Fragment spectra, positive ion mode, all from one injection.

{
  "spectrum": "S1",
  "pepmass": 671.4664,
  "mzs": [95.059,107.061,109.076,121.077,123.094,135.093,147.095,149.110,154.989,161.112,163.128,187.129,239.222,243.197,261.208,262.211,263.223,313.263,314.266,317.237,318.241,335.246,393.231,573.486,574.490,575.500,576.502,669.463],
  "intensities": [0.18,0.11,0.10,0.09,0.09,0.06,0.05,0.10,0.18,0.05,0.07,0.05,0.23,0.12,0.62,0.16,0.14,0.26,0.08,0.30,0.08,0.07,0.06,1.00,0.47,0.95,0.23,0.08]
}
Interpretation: C37H68O8P+; most likely C37H67O8P as [M+H]+. No structure assigned. Observed at 440 s.

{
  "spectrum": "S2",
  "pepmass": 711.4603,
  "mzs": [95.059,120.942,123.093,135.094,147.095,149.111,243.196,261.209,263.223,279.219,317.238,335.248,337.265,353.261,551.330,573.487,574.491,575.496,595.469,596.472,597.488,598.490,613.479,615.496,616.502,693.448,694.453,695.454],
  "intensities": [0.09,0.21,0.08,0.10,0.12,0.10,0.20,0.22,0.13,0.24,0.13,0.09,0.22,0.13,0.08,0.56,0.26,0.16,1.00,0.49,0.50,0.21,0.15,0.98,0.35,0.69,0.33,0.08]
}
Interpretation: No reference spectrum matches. No confident formula. Mass differences fit H2O to 693.448, H3PO4 to 613.479. Observed at 441 s.

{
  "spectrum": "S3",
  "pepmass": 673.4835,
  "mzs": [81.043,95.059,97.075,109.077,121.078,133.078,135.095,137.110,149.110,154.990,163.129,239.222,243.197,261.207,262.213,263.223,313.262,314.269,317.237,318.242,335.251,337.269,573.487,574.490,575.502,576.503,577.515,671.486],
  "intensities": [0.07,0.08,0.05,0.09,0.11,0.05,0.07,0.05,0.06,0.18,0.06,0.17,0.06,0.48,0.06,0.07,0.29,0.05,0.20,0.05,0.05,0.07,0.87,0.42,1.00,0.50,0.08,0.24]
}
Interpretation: C37H70O8P+; most likely C37H69O8P as [M+H]+. No structure assigned. Observed at 438 s.

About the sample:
Species: Cantharellus cascadensis
MS platform: impact HD
Extract: methanol
Setting: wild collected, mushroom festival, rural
Material: mushroom fruiting body tissue
Title: Mount Pisgah Mushrooms 2019 Samples
